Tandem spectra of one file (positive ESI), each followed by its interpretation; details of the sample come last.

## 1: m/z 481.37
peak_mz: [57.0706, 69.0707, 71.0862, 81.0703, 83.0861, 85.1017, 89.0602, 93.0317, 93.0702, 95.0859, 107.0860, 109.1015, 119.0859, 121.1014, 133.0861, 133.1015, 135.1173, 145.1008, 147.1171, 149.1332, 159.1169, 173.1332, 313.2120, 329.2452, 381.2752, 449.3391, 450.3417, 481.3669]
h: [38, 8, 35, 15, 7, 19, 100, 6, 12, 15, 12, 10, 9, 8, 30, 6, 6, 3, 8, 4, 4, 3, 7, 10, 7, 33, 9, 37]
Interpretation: Fragments with one fitting formula: 119.0859 C9H11+, 109.1015 C8H13+, 107.0860 C8H11+, 95.0859 C7H11+, 93.0702 C7H9+, 89.0602 C4H9O2+, 85.1017 C6H13+, 83.0861 C6H11+, 81.0703 C6H9+, 71.0862 C5H11+. Elutes at 8.2 min.

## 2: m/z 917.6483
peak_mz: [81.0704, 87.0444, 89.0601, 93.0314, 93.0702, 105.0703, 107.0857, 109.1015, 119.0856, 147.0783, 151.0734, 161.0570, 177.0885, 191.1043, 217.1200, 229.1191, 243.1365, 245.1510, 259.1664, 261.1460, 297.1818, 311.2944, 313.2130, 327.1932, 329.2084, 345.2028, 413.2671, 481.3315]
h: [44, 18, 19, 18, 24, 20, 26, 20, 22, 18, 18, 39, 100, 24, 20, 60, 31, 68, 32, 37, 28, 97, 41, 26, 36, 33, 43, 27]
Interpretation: Fragments with one fitting formula: 119.0856 C9H11+, 109.1015 C8H13+, 107.0857 C8H11+, 105.0703 C8H9+, 93.0702 C7H9+, 89.0601 C4H9O2+, 87.0444 C4H7O2+, 81.0704 C6H9+. Elutes at 8.3 min.

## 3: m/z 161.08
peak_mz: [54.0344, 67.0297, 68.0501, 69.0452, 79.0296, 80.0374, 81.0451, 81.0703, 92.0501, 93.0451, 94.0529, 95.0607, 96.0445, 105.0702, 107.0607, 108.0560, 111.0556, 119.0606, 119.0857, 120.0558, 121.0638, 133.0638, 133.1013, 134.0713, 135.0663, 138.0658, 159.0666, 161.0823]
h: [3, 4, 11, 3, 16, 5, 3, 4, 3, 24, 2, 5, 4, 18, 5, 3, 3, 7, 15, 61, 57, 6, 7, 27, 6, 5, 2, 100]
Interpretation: Fragments with one fitting formula: 135.0663 C6H7N4+, 108.0560 C5H6N3+, 107.0607 C6H7N2+, 96.0445 C5H6NO+, 95.0607 C5H7N2+, 93.0451 C5H5N2+, 81.0703 C6H9+, 79.0296 C4H3N2+, 67.0297 C3H3N2+, 54.0344 C3H4N+. Elutes at 8.5 min.

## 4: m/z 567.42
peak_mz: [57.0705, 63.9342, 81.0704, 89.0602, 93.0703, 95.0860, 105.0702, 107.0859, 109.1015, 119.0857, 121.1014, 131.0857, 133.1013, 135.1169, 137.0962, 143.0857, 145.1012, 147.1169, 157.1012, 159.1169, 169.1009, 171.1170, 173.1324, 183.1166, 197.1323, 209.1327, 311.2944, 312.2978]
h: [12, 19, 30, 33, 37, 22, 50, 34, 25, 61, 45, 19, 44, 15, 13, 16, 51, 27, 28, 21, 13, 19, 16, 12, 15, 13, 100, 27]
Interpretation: Fragments with one fitting formula: 173.1324 C13H17+, 171.1170 C13H15+, 169.1009 C13H13+, 159.1169 C12H15+, 157.1012 C12H13+, 143.0857 C11H11+, 137.0962 C9H13O+, 131.0857 C10H11+, 119.0857 C9H11+, 109.1015 C8H13+, 107.0859 C8H11+, 105.0702 C8H9+, 95.0860 C7H11+, 93.0703 C7H9+, 89.0602 C4H9O2+, 81.0704 C6H9+. Elutes at 8.5 min.

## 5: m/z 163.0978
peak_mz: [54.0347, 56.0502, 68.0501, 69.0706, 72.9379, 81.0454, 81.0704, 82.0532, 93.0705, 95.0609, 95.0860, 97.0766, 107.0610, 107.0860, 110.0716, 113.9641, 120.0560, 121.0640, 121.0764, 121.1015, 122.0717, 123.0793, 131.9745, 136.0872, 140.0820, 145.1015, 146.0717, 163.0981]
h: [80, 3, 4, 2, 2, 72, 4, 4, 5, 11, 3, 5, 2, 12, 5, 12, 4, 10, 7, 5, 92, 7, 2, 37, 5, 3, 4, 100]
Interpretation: Fragments with one fitting formula: 136.0872 C7H10N3+, 122.0717 C6H8N3+, 121.0764 C7H9N2+, 107.0860 C8H11+, 97.0766 C5H9N2+, 95.0609 C5H7N2+, 93.0705 C7H9+, 81.0454 C4H5N2+. Elutes at 8.4 min.

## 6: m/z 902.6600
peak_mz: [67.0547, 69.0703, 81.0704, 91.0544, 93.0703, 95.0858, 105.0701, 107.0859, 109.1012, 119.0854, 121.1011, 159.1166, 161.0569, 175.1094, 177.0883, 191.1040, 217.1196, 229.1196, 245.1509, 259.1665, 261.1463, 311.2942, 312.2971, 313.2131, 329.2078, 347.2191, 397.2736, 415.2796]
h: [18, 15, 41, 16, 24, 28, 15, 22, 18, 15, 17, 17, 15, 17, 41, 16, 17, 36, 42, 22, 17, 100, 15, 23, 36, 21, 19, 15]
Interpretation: Fragments with one fitting formula: 159.1166 C12H15+, 119.0854 C9H11+, 109.1012 C8H13+, 107.0859 C8H11+, 105.0701 C8H9+, 95.0858 C7H11+, 93.0703 C7H9+, 91.0544 C7H7+, 81.0704 C6H9+, 69.0703 C5H9+, 67.0547 C5H7+. Elutes at 8.4 min.

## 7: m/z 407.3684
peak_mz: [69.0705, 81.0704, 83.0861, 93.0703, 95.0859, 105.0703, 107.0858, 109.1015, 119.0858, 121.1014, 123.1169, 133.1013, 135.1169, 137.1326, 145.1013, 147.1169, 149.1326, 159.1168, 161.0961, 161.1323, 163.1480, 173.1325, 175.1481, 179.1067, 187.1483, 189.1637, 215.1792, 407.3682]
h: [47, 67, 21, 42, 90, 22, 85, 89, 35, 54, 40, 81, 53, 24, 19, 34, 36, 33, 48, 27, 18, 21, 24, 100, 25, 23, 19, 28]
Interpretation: Fragments with one fitting formula: 173.1325 C13H17+, 163.1480 C12H19+, 161.1323 C12H17+, 159.1168 C12H15+, 149.1326 C11H17+, 137.1326 C10H17+, 123.1169 C9H15+, 119.0858 C9H11+, 109.1015 C8H13+, 107.0858 C8H11+, 105.0703 C8H9+, 95.0859 C7H11+, 93.0703 C7H9+, 83.0861 C6H11+, 81.0704 C6H9+, 69.0705 C5H9+. Elutes at 8.2 min.

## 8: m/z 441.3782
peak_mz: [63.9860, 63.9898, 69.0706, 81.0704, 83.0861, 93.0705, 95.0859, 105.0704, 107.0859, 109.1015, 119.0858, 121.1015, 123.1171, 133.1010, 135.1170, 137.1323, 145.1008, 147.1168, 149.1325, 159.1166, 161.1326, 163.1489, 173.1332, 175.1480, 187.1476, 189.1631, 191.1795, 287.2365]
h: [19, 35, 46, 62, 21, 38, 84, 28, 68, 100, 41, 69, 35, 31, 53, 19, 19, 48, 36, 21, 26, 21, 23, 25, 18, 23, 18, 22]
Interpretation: Fragments with one fitting formula: 173.1332 C13H17+, 163.1489 C12H19+, 161.1326 C12H17+, 159.1166 C12H15+, 149.1325 C11H17+, 137.1323 C10H17+, 123.1171 C9H15+, 119.0858 C9H11+, 109.1015 C8H13+, 107.0859 C8H11+, 105.0704 C8H9+, 95.0859 C7H11+, 93.0705 C7H9+, 83.0861 C6H11+, 81.0704 C6H9+. Elutes at 8.2 min.

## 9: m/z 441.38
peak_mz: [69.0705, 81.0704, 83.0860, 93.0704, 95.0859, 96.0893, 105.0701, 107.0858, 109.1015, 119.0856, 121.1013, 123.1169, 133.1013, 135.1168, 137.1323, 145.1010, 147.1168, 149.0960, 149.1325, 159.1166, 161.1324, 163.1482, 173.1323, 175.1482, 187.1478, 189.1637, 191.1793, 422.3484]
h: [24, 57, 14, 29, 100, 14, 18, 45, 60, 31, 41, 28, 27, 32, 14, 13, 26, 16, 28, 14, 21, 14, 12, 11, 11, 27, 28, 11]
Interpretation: Fragments with one fitting formula: 173.1323 C13H17+, 163.1482 C12H19+, 161.1324 C12H17+, 159.1166 C12H15+, 149.1325 C11H17+, 149.0960 C10H13O+, 137.1323 C10H17+, 123.1169 C9H15+, 119.0856 C9H11+, 109.1015 C8H13+, 107.0858 C8H11+, 105.0701 C8H9+, 95.0859 C7H11+, 93.0704 C7H9+, 83.0860 C6H11+, 81.0704 C6H9+, 69.0705 C5H9+. Elutes at 8.3 min.

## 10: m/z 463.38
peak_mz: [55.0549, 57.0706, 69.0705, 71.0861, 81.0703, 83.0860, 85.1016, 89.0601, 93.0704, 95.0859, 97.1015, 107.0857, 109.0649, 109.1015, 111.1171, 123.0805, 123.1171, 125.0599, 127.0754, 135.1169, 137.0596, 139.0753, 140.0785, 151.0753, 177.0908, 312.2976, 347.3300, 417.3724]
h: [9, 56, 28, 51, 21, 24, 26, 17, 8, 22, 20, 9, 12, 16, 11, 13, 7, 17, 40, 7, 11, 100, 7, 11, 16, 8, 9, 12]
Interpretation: Fragments with one fitting formula: 127.0754 C7H11O2+, 125.0599 C7H9O2+, 123.1171 C9H15+, 123.0805 C8H11O+, 111.1171 C8H15+, 109.1015 C8H13+, 109.0649 C7H9O+, 107.0857 C8H11+, 97.1015 C7H13+, 95.0859 C7H11+, 93.0704 C7H9+, 89.0601 C4H9O2+, 85.1016 C6H13+, 83.0860 C6H11+, 81.0703 C6H9+, 71.0861 C5H11+, 69.0705 C5H9+. Elutes at 8.5 min.

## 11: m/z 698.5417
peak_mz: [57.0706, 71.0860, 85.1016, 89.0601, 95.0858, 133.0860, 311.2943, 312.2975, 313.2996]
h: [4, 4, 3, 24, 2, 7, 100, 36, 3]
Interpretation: Fragments with one fitting formula: 89.0601 C4H9O2+. Elutes at 8.3 min.

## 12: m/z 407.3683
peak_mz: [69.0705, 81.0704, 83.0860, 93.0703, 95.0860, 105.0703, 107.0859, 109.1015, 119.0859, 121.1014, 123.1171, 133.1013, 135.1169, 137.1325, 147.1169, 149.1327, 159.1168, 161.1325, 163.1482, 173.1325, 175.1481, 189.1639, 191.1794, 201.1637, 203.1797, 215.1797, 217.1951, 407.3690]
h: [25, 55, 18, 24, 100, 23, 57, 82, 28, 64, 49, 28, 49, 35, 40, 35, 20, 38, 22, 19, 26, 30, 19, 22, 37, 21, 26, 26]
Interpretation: Fragments with one fitting formula: 173.1325 C13H17+, 163.1482 C12H19+, 161.1325 C12H17+, 159.1168 C12H15+, 149.1327 C11H17+, 137.1325 C10H17+, 123.1171 C9H15+, 119.0859 C9H11+, 109.1015 C8H13+, 107.0859 C8H11+, 105.0703 C8H9+, 95.0860 C7H11+, 93.0703 C7H9+, 83.0860 C6H11+, 81.0704 C6H9+, 69.0705 C5H9+. Elutes at 8.4 min.

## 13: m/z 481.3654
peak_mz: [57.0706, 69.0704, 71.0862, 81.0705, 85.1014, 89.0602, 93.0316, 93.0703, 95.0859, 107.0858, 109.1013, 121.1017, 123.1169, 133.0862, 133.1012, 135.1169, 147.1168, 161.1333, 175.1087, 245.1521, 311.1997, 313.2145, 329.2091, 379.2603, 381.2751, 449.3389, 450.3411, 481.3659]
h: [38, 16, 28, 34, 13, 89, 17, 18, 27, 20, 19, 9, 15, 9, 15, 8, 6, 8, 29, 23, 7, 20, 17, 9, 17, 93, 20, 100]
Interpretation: Fragments with one fitting formula: 123.1169 C9H15+, 109.1013 C8H13+, 107.0858 C8H11+, 95.0859 C7H11+, 93.0703 C7H9+, 89.0602 C4H9O2+, 85.1014 C6H13+, 81.0705 C6H9+, 71.0862 C5H11+, 69.0704 C5H9+. Elutes at 8.3 min.

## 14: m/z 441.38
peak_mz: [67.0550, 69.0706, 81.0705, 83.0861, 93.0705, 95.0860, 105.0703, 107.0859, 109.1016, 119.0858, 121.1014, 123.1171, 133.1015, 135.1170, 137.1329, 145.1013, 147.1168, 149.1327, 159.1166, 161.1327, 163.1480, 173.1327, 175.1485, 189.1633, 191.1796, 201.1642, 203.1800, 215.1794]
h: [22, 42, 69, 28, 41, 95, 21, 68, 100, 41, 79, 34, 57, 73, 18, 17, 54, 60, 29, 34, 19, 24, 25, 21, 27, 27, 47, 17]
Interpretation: Fragments with one fitting formula: 173.1327 C13H17+, 163.1480 C12H19+, 161.1327 C12H17+, 159.1166 C12H15+, 149.1327 C11H17+, 137.1329 C10H17+, 123.1171 C9H15+, 119.0858 C9H11+, 109.1016 C8H13+, 107.0859 C8H11+, 105.0703 C8H9+, 95.0860 C7H11+, 93.0705 C7H9+, 83.0861 C6H11+, 81.0705 C6H9+. Elutes at 8.4 min.

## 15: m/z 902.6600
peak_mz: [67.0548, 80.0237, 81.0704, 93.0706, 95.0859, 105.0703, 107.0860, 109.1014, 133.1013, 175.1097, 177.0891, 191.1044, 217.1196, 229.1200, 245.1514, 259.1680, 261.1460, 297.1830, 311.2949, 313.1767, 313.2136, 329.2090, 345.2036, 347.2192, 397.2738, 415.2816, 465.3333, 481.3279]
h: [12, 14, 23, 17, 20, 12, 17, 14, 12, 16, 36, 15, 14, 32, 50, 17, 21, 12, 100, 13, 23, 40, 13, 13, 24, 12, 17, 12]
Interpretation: Fragments with one fitting formula: 109.1014 C8H13+, 107.0860 C8H11+, 105.0703 C8H9+, 95.0859 C7H11+, 93.0706 C7H9+, 81.0704 C6H9+, 67.0548 C5H7+. Elutes at 8.4 min.

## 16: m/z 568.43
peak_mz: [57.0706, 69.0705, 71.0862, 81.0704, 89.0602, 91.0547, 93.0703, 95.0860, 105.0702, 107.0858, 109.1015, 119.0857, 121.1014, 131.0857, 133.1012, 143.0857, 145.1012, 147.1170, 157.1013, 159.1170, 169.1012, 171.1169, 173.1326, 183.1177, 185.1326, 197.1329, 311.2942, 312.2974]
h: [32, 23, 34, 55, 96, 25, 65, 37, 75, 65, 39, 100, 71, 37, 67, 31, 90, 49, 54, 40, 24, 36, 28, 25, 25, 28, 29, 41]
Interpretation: Fragments with one fitting formula: 173.1326 C13H17+, 171.1169 C13H15+, 169.1012 C13H13+, 159.1170 C12H15+, 157.1013 C12H13+, 143.0857 C11H11+, 131.0857 C10H11+, 119.0857 C9H11+, 109.1015 C8H13+, 107.0858 C8H11+, 105.0702 C8H9+, 95.0860 C7H11+, 93.0703 C7H9+, 91.0547 C7H7+, 89.0602 C4H9O2+, 81.0704 C6H9+, 71.0862 C5H11+, 69.0705 C5H9+. Elutes at 8.5 min.

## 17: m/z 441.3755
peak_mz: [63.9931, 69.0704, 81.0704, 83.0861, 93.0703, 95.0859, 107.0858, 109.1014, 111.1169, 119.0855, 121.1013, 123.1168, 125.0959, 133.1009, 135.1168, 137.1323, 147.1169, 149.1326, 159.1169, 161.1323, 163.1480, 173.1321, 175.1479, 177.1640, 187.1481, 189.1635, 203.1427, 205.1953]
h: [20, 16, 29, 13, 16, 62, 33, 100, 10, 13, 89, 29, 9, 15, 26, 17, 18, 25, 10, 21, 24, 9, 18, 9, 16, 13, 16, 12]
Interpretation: Fragments with one fitting formula: 173.1321 C13H17+, 163.1480 C12H19+, 161.1323 C12H17+, 159.1169 C12H15+, 149.1326 C11H17+, 137.1323 C10H17+, 125.0959 C8H13O+, 123.1168 C9H15+, 119.0855 C9H11+, 111.1169 C8H15+, 109.1014 C8H13+, 107.0858 C8H11+, 95.0859 C7H11+, 93.0703 C7H9+, 83.0861 C6H11+, 81.0704 C6H9+, 69.0704 C5H9+. Elutes at 8.4 min.

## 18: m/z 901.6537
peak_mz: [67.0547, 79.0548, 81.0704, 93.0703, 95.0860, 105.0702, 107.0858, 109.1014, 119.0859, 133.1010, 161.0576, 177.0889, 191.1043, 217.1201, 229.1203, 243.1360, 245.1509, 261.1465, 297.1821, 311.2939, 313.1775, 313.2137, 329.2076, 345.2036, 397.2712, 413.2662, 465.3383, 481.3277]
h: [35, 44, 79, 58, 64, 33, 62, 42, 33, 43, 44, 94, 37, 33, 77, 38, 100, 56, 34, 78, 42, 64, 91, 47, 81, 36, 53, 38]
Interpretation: Fragments with one fitting formula: 119.0859 C9H11+, 109.1014 C8H13+, 107.0858 C8H11+, 105.0702 C8H9+, 95.0860 C7H11+, 93.0703 C7H9+, 81.0704 C6H9+, 79.0548 C6H7+, 67.0547 C5H7+. Elutes at 8.4 min.

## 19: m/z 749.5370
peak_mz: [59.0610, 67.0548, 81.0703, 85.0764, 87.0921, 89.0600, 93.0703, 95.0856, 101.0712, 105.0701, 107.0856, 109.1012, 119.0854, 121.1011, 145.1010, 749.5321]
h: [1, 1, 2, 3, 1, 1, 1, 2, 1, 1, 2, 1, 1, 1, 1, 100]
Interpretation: Fragments with one fitting formula: 119.0854 C9H11+, 109.1012 C8H13+, 107.0856 C8H11+, 105.0701 C8H9+, 101.0712 C4H9N2O+, 95.0856 C7H11+, 93.0703 C7H9+, 89.0600 C4H9O2+, 87.0921 C4H11N2+, 85.0764 C4H9N2+, 81.0703 C6H9+, 67.0548 C5H7+, 59.0610 C2H7N2+. Elutes at 8.5 min.

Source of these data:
Organism or sample type: Euphorbiaceae
Instrument: Q-Exactive Plus
Preparation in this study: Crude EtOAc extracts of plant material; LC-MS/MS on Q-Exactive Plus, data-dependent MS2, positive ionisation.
Setting: New Caledonia
Method: Q-Exactive Plus, ddMS2, positive mode
Extract: ethyl acetate
Material: plant crude extract
Title: New Caledonian Euphorbiaceae part2
Repository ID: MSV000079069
